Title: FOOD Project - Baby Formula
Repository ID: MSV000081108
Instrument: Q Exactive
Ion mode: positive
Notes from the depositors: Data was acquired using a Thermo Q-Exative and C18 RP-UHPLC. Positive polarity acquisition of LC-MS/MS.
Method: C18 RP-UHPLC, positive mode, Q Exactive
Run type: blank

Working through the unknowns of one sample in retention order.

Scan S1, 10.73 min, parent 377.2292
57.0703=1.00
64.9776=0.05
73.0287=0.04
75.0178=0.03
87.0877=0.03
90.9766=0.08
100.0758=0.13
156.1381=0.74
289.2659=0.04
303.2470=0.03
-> Formula candidates: C17H33N2O7+ (score 0.27, explains 71%).

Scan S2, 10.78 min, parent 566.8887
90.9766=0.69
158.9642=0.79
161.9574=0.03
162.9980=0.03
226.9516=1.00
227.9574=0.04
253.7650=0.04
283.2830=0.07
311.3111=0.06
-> Reads as inorganic or metal-containing ion.

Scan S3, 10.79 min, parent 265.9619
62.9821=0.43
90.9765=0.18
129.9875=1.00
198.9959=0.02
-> Reads as inorganic or metal-containing ion.

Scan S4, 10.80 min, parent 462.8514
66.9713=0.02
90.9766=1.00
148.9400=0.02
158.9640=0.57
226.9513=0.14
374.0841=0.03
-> Likely salt cluster ion: C4H8O10Cl2Na6K+.

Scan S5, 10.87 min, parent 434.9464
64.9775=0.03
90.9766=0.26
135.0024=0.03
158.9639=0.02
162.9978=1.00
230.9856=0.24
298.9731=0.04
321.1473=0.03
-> Reads as inorganic or metal-containing ion.

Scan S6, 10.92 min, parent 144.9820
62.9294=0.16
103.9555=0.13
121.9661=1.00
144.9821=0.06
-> Reads as inorganic or metal-containing ion.

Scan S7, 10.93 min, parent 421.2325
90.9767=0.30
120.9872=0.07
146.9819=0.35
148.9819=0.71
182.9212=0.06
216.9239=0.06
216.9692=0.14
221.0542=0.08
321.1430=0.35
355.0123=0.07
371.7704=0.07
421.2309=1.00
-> Ion formula C18H39NaO7P+; adduct and structure open.

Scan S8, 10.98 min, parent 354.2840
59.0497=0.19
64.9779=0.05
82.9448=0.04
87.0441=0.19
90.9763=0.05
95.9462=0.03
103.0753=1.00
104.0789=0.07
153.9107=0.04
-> Unassigned.

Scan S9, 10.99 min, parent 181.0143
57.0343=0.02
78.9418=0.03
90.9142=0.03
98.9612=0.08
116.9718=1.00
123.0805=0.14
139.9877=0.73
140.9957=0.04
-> Reads as inorganic or metal-containing ion.

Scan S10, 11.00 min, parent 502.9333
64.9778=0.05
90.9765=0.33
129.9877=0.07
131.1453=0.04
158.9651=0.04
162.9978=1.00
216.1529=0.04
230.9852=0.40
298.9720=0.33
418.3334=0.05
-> Reads as inorganic or metal-containing ion.

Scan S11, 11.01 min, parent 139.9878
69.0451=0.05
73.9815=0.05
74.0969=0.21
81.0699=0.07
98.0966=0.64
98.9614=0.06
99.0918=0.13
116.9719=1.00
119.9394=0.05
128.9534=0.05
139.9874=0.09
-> Unassigned.

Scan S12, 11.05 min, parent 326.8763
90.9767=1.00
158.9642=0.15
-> Likely salt cluster ion: C2H6O6Cl2Na4K+.

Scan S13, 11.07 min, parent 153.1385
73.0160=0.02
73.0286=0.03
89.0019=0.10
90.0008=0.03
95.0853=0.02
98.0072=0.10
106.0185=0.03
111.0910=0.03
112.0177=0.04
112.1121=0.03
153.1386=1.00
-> Mass differences fit C3H6 to 111.0910.

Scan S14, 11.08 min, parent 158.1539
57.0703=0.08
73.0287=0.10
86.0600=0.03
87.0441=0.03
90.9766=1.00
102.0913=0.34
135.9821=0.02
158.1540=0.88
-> Ion formula probably C9H20NO+.

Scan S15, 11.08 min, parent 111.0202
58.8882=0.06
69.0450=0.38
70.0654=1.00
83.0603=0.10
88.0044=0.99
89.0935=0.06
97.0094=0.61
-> Unassigned.

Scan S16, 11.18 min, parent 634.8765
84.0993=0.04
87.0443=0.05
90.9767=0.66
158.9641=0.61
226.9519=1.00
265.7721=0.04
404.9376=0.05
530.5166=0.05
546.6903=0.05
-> Reads as inorganic or metal-containing ion.

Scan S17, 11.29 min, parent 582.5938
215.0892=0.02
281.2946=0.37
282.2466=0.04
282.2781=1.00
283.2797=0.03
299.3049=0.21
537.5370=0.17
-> [M+NH4]+ of C36H72N2O2; probably N-[2-(hexadecanoylamino)ethyl]octadecanamide, CCCCCCCCCCCCCCCCCC(=O)NCCNC(=O)CCCCCCCCCCCCCCC or a near isomer.
Fragment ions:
537.5370 C34H69N2O2+ loss of C2H7N
299.3049 C18H39N2O+
282.2781 C18H36NO+
281.2946 C18H37N2+
Ranked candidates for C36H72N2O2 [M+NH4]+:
N-[2-(hexadecanoylamino)ethyl]octadecanamide, CCCCCCCCCCCCCCCCCC(=O)NCCNC(=O)CCCCCCCCCCCCCCC: 0.71
none of these: 0.29

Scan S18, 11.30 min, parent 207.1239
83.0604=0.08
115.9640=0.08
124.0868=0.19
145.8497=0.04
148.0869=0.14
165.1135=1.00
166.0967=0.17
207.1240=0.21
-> C10H15N4O+; most likely C10H14N4O as [M+H]+. No structure assigned.
Fragment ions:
207.1240 precursor
166.0967 C8H12N3O+ loss of C2H3N
165.1135 C8H13N4+ loss of C2H2O
148.0869 C8H10N3+ loss of C2H5NO
124.0868 C6H10N3+ loss of C4H5NO
83.0604 C4H7N2+ loss of C6H8N2O

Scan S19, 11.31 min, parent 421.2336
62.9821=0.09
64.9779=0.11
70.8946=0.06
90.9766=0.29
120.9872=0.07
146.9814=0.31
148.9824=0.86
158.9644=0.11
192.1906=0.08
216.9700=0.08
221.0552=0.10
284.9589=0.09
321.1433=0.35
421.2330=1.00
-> Ion formula probably C18H39NaO7P+.

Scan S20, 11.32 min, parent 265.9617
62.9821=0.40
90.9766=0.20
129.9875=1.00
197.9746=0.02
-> Reads as inorganic or metal-containing ion.

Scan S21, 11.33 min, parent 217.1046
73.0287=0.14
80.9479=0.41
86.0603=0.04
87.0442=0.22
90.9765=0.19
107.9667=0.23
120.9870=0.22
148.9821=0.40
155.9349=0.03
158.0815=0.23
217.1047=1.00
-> Unassigned.

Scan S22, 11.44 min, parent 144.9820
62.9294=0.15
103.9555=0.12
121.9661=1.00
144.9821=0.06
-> Reads as inorganic or metal-containing ion.

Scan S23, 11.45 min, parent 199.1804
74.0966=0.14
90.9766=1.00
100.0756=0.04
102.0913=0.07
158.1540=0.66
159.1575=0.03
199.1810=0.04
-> Ion formula probably C11H23N2O+. Some main peaks are unassigned, so the spectrum may be mixed.

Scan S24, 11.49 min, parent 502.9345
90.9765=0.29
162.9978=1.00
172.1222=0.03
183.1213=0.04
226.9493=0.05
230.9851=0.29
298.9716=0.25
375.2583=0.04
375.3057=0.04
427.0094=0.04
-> Reads as inorganic or metal-containing ion.

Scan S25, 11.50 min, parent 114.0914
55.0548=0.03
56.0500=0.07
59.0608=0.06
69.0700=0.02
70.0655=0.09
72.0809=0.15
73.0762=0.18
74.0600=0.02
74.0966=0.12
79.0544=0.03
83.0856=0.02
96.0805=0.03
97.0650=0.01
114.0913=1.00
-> C6H12NO+; most likely C6H11NO as [M+H]+. No structure assigned.
Fragment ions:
114.0913 precursor
97.0650 C6H9O+ loss of NH3
96.0805 C6H10N+ loss of H2O
79.0544 C6H7+ loss of H2O + NH3
74.0600 C3H8NO+ loss of C3H4
72.0809 C4H10N+ loss of C2H2O
70.0655 C4H8N+ loss of C2H4O
69.0700 C5H9+ loss of CH3NO
56.0500 C3H6N+ loss of C3H6O
55.0548 C4H7+ loss of C2H5NO

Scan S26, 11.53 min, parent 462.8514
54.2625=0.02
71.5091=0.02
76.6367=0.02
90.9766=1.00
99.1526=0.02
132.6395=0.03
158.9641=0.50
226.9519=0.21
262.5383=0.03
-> Likely salt cluster ion: C4H8O10Cl2Na6K+.

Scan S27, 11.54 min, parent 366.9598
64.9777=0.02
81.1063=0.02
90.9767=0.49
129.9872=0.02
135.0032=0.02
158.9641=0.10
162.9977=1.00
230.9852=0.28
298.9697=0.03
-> Reads as inorganic or metal-containing ion.

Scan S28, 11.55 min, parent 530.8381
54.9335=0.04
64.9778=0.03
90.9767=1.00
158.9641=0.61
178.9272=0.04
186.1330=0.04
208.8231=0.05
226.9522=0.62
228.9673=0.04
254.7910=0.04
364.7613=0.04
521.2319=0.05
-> Likely salt cluster ion: C5H9O12Cl2Na7K+.

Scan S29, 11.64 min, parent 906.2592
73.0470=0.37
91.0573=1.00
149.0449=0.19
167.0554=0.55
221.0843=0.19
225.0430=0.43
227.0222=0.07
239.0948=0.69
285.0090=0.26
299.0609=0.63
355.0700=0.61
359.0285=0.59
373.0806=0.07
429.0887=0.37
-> Reads as siloxane background ion.
